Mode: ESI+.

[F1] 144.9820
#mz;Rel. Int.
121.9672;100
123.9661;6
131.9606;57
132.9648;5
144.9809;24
Likely inorganic or metal-containing ion. Confidence 0.80. Elutes at 584 s.

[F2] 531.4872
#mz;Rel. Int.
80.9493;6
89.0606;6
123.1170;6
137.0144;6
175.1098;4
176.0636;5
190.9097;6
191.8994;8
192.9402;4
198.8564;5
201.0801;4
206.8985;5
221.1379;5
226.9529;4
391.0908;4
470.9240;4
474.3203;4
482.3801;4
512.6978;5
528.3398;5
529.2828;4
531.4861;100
Best ion formula, uncertain: C32H64N2NaO2+. Another ion of the same compound would help confirm this. Elutes at 585 s.

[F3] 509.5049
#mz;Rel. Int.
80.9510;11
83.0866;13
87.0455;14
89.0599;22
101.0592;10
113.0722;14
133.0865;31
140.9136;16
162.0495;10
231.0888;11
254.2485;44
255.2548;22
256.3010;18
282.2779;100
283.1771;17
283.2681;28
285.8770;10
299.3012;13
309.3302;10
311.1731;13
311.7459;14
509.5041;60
Best ion formula, uncertain: C32H65N2O2+. This scan alone may not settle the call. Elutes at 585 s.

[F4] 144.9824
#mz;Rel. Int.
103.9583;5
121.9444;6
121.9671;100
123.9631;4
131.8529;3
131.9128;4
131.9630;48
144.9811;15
Likely inorganic or metal-containing ion. Confidence 0.80. Elutes at 585 s.

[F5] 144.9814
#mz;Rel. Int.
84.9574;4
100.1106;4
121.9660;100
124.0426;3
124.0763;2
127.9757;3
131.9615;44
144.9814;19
Likely inorganic or metal-containing ion. Confidence 0.80. Elutes at 586 s.

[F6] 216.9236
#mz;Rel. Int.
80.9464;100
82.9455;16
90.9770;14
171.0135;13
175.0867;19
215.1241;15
Likely salt cluster ion: C2O2ClF3Na3+. This scan alone may not settle the call. Confidence 0.93. Elutes at 586 s.

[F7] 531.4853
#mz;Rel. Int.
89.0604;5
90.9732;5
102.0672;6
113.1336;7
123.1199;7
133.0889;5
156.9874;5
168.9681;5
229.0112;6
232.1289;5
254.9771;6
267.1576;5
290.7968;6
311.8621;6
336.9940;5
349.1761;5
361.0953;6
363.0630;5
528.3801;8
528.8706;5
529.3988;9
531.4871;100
Best ion formula, uncertain: C32H64N2NaO2+. Another ion of the same compound would help confirm this. Elutes at 587 s.

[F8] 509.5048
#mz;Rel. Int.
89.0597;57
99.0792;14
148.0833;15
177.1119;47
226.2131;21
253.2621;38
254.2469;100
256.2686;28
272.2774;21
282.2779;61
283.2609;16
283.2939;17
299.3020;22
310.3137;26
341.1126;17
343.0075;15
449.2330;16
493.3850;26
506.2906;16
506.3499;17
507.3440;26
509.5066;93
Best ion formula, uncertain: C32H65N2O2+. This scan alone may not settle the call. Elutes at 587 s.

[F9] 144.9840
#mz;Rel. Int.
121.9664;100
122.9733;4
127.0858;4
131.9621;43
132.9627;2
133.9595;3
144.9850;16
Best ion formula, uncertain: C5H2N2NaS+. This scan alone may not settle the call. Much of the strong signal is not assigned to this ion. Elutes at 588 s.

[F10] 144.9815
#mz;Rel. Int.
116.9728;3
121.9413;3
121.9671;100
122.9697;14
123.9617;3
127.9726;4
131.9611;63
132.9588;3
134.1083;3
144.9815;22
Likely inorganic or metal-containing ion. Confidence 0.80. Elutes at 589 s.

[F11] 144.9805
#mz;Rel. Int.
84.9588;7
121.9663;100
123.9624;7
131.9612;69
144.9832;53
Likely inorganic or metal-containing ion. Confidence 0.80. Elutes at 590 s.

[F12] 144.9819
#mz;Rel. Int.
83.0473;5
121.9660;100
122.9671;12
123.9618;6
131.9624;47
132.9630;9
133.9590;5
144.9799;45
Likely inorganic or metal-containing ion. Confidence 0.80. Elutes at 591 s.

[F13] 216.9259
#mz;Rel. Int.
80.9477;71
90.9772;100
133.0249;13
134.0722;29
Likely inorganic or metal-containing ion. Confidence 0.80. Elutes at 594 s.

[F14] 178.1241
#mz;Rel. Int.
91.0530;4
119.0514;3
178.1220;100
Best ion formula, uncertain: C11H16NO+. Confidence 0.85. Elutes at 595 s.
Fragment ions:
91.0530 = C7H7+ loss of C4H9NO
178.1220 = C11H16NO+ precursor

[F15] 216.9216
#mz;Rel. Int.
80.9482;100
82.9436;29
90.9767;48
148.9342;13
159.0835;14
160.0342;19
Likely salt cluster ion: C2O2ClF3Na3+. Confidence 0.97. Elutes at 595 s.

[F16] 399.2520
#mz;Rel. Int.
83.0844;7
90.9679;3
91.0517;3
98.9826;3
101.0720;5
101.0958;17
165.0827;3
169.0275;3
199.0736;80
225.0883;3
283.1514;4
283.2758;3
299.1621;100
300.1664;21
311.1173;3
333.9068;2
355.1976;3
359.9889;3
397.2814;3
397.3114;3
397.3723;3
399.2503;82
Likely Tri(butoxyethyl)phosphate, CCCCOCCOP(=O)(OCCOCCCC)OCCOCCCC (C18H39O7P, [M+H]+). Likely class: Organic phosphoric acids and derivatives. Confidence 0.88. Elutes at 596 s.
Candidates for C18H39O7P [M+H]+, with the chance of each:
Tri(butoxyethyl)phosphate, CCCCOCCOP(=O)(OCCOCCCC)OCCOCCCC 0.88
tris[2-(2-methylpropoxy)ethyl] phosphate, CC(C)COCCOP(=O)(OCCOCC(C)C)OCCOCC(C)C 0.03
not listed 0.09
Fragment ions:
83.0844 = C6H11+
101.0958 = C6H13O+ from *CCOCCCC
299.1621 = C12H28O6P+ from *OP(=O)(OCCOCCCC)OCCOCCCC
399.2503 = C18H40O7P+ precursor

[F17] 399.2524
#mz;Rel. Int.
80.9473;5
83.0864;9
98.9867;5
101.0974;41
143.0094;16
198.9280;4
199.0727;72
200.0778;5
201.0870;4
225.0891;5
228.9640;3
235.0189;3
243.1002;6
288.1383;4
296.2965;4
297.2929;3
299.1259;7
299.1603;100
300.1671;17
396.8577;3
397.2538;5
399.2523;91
Likely Tri(butoxyethyl)phosphate, CCCCOCCOP(=O)(OCCOCCCC)OCCOCCCC (C18H39O7P, [M+H]+). Confidence 0.88. Elutes at 597 s.
Candidates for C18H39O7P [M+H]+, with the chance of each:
Tri(butoxyethyl)phosphate, CCCCOCCOP(=O)(OCCOCCCC)OCCOCCCC 0.88
tris[2-(2-methylpropoxy)ethyl] phosphate, CC(C)COCCOP(=O)(OCCOCC(C)C)OCCOCC(C)C 0.03
not listed 0.09
Fragment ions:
143.0094 = C2H8O5P+
199.0727 = C6H16O5P+
201.0870 = C6H18O5P+
225.0891 = C8H18O5P+
243.1002 = C8H20O6P+
299.1259 = C11H24O7P+
299.1603 = C12H28O6P+ from *OP(=O)(OCCOCCCC)OCCOCCCC
399.2523 = C18H40O7P+ precursor

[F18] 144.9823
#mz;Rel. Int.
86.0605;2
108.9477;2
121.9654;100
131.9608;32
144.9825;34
Likely inorganic or metal-containing ion. Confidence 0.80. Elutes at 597 s.

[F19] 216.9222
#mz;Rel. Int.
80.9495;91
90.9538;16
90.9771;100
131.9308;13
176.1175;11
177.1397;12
Likely inorganic or metal-containing ion. Confidence 0.80. Elutes at 599 s.

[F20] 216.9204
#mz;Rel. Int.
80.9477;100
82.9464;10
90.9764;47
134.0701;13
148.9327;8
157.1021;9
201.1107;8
Likely salt cluster ion: C2O2ClF3Na3+. This scan alone may not settle the call. Confidence 0.85. Elutes at 600 s.

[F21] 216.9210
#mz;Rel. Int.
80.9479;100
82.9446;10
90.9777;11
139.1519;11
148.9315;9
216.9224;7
Likely salt cluster ion: C2O2ClF3Na3+. This scan alone may not settle the call. Confidence 0.88. Elutes at 601 s.

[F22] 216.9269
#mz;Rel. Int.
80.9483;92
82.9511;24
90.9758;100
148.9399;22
Likely salt cluster ion: C2O2ClF3Na3+. Confidence 0.97. Elutes at 602 s.

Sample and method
Instrument: maXis
Study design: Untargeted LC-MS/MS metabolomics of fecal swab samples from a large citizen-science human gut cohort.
Run type: blank
Title: AmericanGut3K dataset
Keywords: Fecal
